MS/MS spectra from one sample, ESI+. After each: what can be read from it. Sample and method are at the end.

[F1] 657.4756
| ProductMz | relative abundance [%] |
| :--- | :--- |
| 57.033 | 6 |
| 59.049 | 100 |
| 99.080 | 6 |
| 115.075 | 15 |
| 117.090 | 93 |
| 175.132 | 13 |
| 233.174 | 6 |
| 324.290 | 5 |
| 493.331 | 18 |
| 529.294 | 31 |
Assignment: Likely PPG (11), CC(O)COC(C)COC(C)COC(C)COC(C)COC(C)COC(C)COC(C)COC(C)COC(C)COC(C)CO (C33H68O12, [M+H]+). Likely class: Organooxygen compounds. (p = 0.88). It comes off at 524 s.
Fragment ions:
57.033 = C3H5O+
59.049 = C3H7O+
99.080 = C6H11O+
115.075 = C6H11O2+
117.090 = C6H13O2+
175.132 = C9H19O3+
233.174 = C12H25O4+
Chance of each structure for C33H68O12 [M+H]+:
PPG (11), CC(O)COC(C)COC(C)COC(C)COC(C)COC(C)COC(C)COC(C)COC(C)COC(C)COC(C)CO, p=88%
not listed, p=12%

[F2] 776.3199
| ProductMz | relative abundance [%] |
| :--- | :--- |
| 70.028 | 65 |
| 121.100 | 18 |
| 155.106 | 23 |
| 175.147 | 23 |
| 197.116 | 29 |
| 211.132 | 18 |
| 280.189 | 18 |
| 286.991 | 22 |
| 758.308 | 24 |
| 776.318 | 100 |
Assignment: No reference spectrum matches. No confident formula. Neutral losses: H2O to 758.308. By mass alone: 155.106 C9H15O2+, 121.100 C9H13+, 70.028 C3H4NO+. It comes off at 525 s.

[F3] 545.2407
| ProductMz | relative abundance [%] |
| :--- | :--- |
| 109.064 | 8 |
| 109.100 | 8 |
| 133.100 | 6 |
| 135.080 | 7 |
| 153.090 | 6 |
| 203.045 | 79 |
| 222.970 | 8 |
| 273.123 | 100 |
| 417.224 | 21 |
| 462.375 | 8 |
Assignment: The ion at 273.123 would be the monomer if this is a proton-bound dimer. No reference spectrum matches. No confident formula. By mass alone: 135.080 C9H11O+, 133.100 C10H13+, 109.100 C8H13+, 109.064 C7H9O+. It comes off at 526 s.

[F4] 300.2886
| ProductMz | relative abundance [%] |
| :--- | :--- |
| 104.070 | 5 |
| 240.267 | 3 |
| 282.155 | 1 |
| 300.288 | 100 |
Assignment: Ion C18H38NO2+, likely [M+H]+ of C18H37NO2; structure open. (p = 0.80). It comes off at 528 s.
Fragment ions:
104.070 = C4H10NO2+
240.267 = C16H34N+ (loss of C2H4O2)
300.288 = C18H38NO2+ (precursor)

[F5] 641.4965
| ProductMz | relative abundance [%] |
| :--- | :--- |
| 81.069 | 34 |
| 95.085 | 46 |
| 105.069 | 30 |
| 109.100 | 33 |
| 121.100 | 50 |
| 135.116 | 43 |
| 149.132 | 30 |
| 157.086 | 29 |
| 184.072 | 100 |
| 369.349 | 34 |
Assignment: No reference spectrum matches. No confident formula. By mass alone: 149.132 C11H17+, 135.116 C10H15+, 121.100 C9H13+, 109.100 C8H13+, 105.069 C8H9+, 95.085 C7H11+, 81.069 C6H9+. It comes off at 529 s.

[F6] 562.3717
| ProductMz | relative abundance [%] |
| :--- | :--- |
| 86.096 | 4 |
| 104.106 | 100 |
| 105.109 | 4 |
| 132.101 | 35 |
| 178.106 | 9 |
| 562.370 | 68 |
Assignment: Tentatively LDGCC 22:6, CCC=CCC=CCC=CCC=CCC=CCC=CCCC(=O)OCC(O)COC(OCC[N+](C)(C)C)C(=O)[O-] or a related isomer (C32H51NO7, [M+H]+). (p = 0.66). It comes off at 530 s.
Fragment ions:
104.106 = C5H14NO+
132.101 = C6H14NO2+
178.106 = C7H16NO4+
562.370 = C32H52NO7+ (precursor)
Chance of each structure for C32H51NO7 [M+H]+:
LDGCC 22:6, CCC=CCC=CCC=CCC=CCC=CCC=CCCC(=O)OCC(O)COC(OCC[N+](C)(C)C)C(=O)[O-], p=66%
CCC=CCC=CCC=CCC=CCC=CCC=CCCC(=O)OC(CO)COC(OCC[N+](C)(C)C)C(=O)[O-] (in silico), p=3%
not listed, p=31%

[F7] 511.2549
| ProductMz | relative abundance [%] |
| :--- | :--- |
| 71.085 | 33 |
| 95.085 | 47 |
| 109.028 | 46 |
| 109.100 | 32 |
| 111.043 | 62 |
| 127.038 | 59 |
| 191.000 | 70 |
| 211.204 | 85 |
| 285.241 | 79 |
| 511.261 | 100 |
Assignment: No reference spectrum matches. Formula candidates: C23H43O10S+ 0.17. By mass alone: 127.038 C6H7O3+, 111.043 C6H7O2+, 109.100 C8H13+, 109.028 C6H5O2+, 95.085 C7H11+, 71.085 C5H11+. It comes off at 531 s.

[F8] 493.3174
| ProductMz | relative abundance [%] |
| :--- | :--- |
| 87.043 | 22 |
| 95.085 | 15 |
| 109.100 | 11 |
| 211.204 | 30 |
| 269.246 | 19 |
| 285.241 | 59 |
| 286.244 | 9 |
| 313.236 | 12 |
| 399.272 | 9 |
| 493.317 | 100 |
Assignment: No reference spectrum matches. Formula candidates: C25H49O7S+ 0.78. Top candidate: [M+H]+ of C25H48O7S. Under C25H49O7S+: fragment formulas: 399.272 C22H39O6+, 313.236 C18H33O4+, 285.241 C17H33O3+, 269.246 C17H33O2+, 211.204 C14H27O+, 109.100 C8H13+, 95.085 C7H11+, 87.043 C4H7O2+. It comes off at 533 s.

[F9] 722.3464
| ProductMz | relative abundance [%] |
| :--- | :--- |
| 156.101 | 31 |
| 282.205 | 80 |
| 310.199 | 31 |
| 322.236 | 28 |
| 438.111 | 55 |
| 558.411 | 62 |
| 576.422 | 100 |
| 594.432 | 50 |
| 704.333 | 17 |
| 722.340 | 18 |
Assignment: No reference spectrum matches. No confident formula. Neutral losses: H2O to 704.333. By mass alone: 156.101 C8H14NO2+. It comes off at 537 s.

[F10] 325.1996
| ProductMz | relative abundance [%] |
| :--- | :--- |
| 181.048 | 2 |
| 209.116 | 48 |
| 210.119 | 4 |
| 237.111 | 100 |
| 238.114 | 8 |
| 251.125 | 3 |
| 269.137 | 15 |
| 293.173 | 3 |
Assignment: Ion C18H29O5+, likely [M+H]+ of C18H28O5; structure open. (p = 0.82). It comes off at 544 s.
Fragment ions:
209.116 = C12H17O3+
237.111 = C13H17O4+ (loss of C5H12O)
269.137 = C14H21O5+ (loss of C4H8)

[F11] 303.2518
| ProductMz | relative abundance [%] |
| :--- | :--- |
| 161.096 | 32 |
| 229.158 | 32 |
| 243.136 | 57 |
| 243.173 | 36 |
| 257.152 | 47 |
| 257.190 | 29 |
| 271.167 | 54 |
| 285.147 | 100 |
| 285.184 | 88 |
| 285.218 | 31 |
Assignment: Ion formula probably C17H35O4+. Another ion of the same compound would help confirm this. It comes off at 547 s.

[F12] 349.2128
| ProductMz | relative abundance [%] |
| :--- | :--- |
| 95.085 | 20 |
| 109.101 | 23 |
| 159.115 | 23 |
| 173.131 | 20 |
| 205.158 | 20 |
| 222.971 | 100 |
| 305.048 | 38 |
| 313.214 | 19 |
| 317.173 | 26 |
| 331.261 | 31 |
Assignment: Ion formula probably C19H34KO3+. Another ion of the same compound would help confirm this. It comes off at 548 s.

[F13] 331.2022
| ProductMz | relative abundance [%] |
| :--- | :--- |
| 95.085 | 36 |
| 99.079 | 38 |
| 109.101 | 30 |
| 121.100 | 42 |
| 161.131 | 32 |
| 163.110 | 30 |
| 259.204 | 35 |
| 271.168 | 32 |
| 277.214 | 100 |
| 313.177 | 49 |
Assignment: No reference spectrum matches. No confident formula. By mass alone: 163.110 C11H15O+, 161.131 C12H17+, 121.100 C9H13+, 109.101 C8H13+, 99.079 C6H11O+, 95.085 C7H11+. It comes off at 549 s.

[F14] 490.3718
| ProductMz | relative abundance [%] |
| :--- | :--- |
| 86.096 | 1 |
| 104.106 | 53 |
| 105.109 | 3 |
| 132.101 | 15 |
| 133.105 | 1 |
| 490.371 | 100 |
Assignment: [M+H]+ of C26H51NO7; probably LDGCC 16:0, CCCCCCCCCCCCCCCC(=O)OCC(O)COC(OCC[N+](C)(C)C)C(=O)[O-] or a near isomer. (p = 0.84). It comes off at 550 s.
Fragment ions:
104.106 = C5H14NO+
132.101 = C6H14NO2+
490.371 = C26H52NO7+ (precursor)
Chance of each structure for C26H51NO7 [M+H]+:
LDGCC 16:0, CCCCCCCCCCCCCCCC(=O)OCC(O)COC(OCC[N+](C)(C)C)C(=O)[O-], p=84%
not listed, p=16%

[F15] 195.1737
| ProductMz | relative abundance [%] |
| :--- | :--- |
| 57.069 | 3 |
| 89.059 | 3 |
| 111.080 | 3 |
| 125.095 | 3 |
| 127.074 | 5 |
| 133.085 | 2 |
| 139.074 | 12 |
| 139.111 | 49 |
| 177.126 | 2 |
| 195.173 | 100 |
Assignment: Ion C13H23O+, likely [M+H]+ of C13H22O; structure open. (p = 0.84). It comes off at 553 s.
Fragment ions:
57.069 = C4H9+
111.080 = C7H11O+ (loss of C6H12)
125.095 = C8H13O+ (loss of C5H10)
139.111 = C9H15O+ (loss of C4H8)
195.173 = C13H23O+ (precursor)

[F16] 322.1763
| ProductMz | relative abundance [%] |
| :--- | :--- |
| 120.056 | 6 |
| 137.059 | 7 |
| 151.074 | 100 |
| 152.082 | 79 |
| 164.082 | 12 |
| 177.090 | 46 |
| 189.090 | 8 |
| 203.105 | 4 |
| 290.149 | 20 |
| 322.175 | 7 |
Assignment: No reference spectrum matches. Formula candidates: C14H29NO5P+ 0.08. Neutral losses: CH4O to 290.149. By mass alone: 151.074 C9H11O2+, 137.059 C8H9O2+. It comes off at 554 s.

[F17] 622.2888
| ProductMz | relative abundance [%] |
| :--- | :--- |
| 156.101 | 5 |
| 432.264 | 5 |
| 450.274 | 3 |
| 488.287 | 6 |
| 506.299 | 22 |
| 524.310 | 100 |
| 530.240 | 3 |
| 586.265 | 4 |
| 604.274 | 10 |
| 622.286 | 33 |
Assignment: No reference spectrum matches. Formula candidates: C33H46NNaO7P+ 0.16. Neutral losses: H3PO4 to 524.310. It comes off at 556 s.

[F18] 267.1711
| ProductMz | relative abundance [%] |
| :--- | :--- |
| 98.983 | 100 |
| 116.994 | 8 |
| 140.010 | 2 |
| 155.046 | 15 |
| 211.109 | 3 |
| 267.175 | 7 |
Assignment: Likely Tributyl phosphate, CCCCOP(=O)(OCCCC)OCCCC (C12H27O4P, [M+H]+). Likely class: Organic phosphoric acids and derivatives. (p = 0.81). It comes off at 558 s.
Fragment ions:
98.983 = H4O4P+
155.046 = C4H12O4P+
Chance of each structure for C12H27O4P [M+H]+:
Tributyl phosphate, CCCCOP(=O)(OCCCC)OCCCC, p=81%
Triisobutyl phosphate, CC(C)COP(=O)(OCC(C)C)OCC(C)C, p=4%
not listed, p=15%

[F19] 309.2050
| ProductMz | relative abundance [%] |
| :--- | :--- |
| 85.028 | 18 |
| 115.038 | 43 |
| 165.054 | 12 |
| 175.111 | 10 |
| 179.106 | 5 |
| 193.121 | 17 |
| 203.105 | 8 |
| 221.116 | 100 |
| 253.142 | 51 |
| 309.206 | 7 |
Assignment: Ion C18H29O4+, likely [M+H]+ of C18H28O4; structure open. (p = 0.83). It comes off at 561 s.
Fragment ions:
85.028 = C4H5O2+
115.038 = C5H7O3+
165.054 = C9H9O3+
175.111 = C12H15O+
179.106 = C11H15O2+
193.121 = C12H17O2+
221.116 = C13H17O3+ (loss of C5H12O)
253.142 = C14H21O4+ (loss of C4H8)
309.206 = C18H29O4+ (precursor)

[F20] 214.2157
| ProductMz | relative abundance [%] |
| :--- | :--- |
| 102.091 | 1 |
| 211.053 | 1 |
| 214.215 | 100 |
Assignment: Ion formula probably C13H28NO+. It comes off at 562 s.

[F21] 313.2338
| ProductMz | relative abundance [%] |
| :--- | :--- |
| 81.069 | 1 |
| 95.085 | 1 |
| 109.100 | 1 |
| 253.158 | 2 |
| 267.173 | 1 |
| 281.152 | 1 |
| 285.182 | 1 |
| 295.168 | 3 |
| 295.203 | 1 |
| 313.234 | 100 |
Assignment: Ion formula probably C16H34NaO4+. Another ion of the same compound would help confirm this. It comes off at 568 s.

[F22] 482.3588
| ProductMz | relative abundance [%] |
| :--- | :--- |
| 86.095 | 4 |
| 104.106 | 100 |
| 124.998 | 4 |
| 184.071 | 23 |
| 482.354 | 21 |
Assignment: Probably LPC O-16:0, C24H52NO6P, as [M+H]+. (p = 0.84). It comes off at 570 s.
Fragment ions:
86.095 = C5H12N+
104.106 = C5H14NO+
184.071 = C5H15NO4P+
482.354 = C24H53NO6P+ (precursor)

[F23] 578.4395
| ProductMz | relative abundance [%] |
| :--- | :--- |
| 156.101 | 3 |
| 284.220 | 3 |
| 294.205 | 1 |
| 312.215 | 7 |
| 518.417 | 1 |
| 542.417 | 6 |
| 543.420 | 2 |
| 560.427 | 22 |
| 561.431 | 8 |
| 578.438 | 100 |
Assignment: Ion formula probably C34H60NO6+. (p = 0.84). It comes off at 572 s.
Fragment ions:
156.101 = C8H14NO2+
284.220 = C16H30NO3+
294.205 = C17H28NO3+
312.215 = C17H30NO4+
518.417 = C32H56NO4+ (loss of C2H4O2)
542.417 = C34H56NO4+ (loss of 2 H2O)
560.427 = C34H58NO5+ (loss of H2O)
578.438 = C34H60NO6+ (precursor)

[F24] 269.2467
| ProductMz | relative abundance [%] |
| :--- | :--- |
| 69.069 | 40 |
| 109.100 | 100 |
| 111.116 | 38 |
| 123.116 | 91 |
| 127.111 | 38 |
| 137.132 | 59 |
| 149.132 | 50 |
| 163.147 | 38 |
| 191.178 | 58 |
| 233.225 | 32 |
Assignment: Ion C17H33O2+, likely [M+H]+ of C17H32O2; structure open. (p = 0.79). It comes off at 580 s.
Fragment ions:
69.069 = C5H9+
109.100 = C8H13+
111.116 = C8H15+
123.116 = C9H15+
127.111 = C8H15O+
137.132 = C10H17+
191.178 = C14H23+ (loss of C3H10O2)
233.225 = C17H29+ (loss of 2 H2O)
Chance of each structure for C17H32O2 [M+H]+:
CC(O)CC1C(C)(O)CCC2C(C)(C)CCCC21C, p=12%
CC1CC(C)(C)C2CCC(C)(O)C(CCO)C2(C)C1, p=3%
not listed, p=85%

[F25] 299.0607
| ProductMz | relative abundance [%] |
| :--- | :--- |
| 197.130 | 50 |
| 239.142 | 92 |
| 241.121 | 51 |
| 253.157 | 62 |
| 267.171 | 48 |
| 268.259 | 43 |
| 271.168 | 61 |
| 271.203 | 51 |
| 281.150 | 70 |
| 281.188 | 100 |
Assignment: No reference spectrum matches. No confident formula. It comes off at 581 s.

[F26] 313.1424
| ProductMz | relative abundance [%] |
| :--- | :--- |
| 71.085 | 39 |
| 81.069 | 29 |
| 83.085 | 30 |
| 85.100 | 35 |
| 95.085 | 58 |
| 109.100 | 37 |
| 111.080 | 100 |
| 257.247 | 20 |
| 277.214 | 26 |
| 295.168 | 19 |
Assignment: Ion formula probably C19H21O4+. (p = 0.63). It comes off at 581 s.
Fragment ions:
71.085 = C5H11+
81.069 = C6H9+
83.085 = C6H11+
85.100 = C6H13+
95.085 = C7H11+
109.100 = C8H13+
111.080 = C7H11O+

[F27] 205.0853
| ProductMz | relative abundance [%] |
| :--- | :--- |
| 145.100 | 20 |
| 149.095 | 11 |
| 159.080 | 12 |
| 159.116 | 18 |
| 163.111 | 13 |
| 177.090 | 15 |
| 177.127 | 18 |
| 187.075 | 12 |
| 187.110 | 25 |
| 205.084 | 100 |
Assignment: Ion formula probably C12H13O3+. Possibly formed in the source. It comes off at 582 s.

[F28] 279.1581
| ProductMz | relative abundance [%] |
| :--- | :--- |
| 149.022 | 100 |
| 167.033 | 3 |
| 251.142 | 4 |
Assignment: Tentatively Dibutyl phthalate, CCCCOC(=O)c1ccccc1C(=O)OCCCC or a related isomer (C16H22O4, [M+H]+). Likely class: Benzene and substituted derivatives. (p = 0.50). It comes off at 584 s.
Fragment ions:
149.022 = C8H5O3+
Chance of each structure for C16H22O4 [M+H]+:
Dibutyl phthalate, CCCCOC(=O)c1ccccc1C(=O)OCCCC, p=50%
Diisobutyl phthalate, CC(C)COC(=O)c1ccccc1C(=O)OCC(C)C, p=17%
not listed, p=33%

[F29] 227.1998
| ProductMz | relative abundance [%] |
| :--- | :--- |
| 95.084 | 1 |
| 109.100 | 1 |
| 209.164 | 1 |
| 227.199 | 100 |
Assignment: Ion C14H27O2+, likely [M+H]+ of C14H26O2; structure open. It comes off at 590 s.

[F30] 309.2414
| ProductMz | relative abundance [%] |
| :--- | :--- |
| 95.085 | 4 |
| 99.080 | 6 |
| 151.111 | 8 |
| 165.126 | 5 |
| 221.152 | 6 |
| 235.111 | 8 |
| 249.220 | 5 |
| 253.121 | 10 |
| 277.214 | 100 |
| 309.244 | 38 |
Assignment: Composition C19H33O3+; not identified further. A better scan would help confirm this. (p = 0.97). It comes off at 595 s.
Fragment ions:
95.085 = C7H11+
99.080 = C6H11O+
151.111 = C10H15O+
165.126 = C11H17O+
221.152 = C14H21O2+ (loss of C5H12O)
249.220 = C17H29O+ (loss of C2H4O2)
277.214 = C18H29O2+ (loss of CH4O)
309.244 = C19H33O3+ (precursor)

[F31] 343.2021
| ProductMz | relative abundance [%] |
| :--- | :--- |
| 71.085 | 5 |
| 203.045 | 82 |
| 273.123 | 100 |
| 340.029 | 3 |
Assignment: Ion C18H32O4P+, likely [M+H]+ of C18H31O4P; structure open. Likely class: Organic phosphoric acids and derivatives. (p = 0.89). It comes off at 603 s.
Fragment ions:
71.085 = C5H11+
203.045 = C8H12O4P+
273.123 = C13H22O4P+ (loss of C5H10)
Chance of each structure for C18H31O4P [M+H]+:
CCC(C)(C)c1ccc(OP(=O)(OC)OC)c(C(C)(C)CC)c1 (in silico), p=20%
not listed, p=80%

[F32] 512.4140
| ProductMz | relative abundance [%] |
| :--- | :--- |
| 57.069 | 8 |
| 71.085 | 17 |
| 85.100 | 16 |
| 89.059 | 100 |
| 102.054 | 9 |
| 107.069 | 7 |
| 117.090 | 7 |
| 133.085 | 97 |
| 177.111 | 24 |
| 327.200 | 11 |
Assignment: Tentatively Dodecylheptaglycol, CCCCCCCCCCCCOCCOCCOCCOCCOCCOCCOCCO or a related isomer (C26H54O8, [M+NH4]+). Likely class: Organooxygen compounds. (p = 0.67). It comes off at 609 s.
Fragment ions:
57.069 = C4H9+
71.085 = C5H11+
85.100 = C6H13+
89.059 = C4H9O2+
107.069 = C4H11O3+
117.090 = C6H13O2+
133.085 = C6H13O3+
177.111 = C8H17O4+
327.200 = C14H31O8+
Chance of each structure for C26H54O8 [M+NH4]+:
Dodecylheptaglycol, CCCCCCCCCCCCOCCOCCOCCOCCOCCOCCOCCO, p=67%
not listed, p=33%

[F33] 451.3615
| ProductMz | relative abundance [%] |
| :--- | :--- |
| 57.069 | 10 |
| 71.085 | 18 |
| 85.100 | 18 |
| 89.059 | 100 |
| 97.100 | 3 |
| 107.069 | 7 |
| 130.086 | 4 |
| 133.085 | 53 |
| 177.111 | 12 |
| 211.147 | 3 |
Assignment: Ion C24H51O7+, likely [M+H]+ of C24H50O7; structure open. (p = 0.77). It comes off at 609 s.
Fragment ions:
57.069 = C4H9+
71.085 = C5H11+
85.100 = C6H13+
107.069 = C4H11O3+
Chance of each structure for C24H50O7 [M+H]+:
Hexaethylene glycol monododecyl ether, CCCCCCCCCCCCOCCOCCOCCOCCOCCOCCO, p=46%
CCCCCCCCCCCCC(O)COCCOCCOCCOCCOCCO, p=3%
not listed, p=51%

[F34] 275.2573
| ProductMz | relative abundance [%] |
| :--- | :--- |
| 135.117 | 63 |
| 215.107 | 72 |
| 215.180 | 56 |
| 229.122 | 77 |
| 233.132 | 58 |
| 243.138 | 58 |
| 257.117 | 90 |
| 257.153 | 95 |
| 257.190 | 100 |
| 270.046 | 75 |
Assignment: Composition C16H35O3+; not identified further. A better scan would help confirm this. It comes off at 612 s.

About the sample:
Source given for the study: environmental samples
Acquired on: LTQ Orbitrap Elite
Material: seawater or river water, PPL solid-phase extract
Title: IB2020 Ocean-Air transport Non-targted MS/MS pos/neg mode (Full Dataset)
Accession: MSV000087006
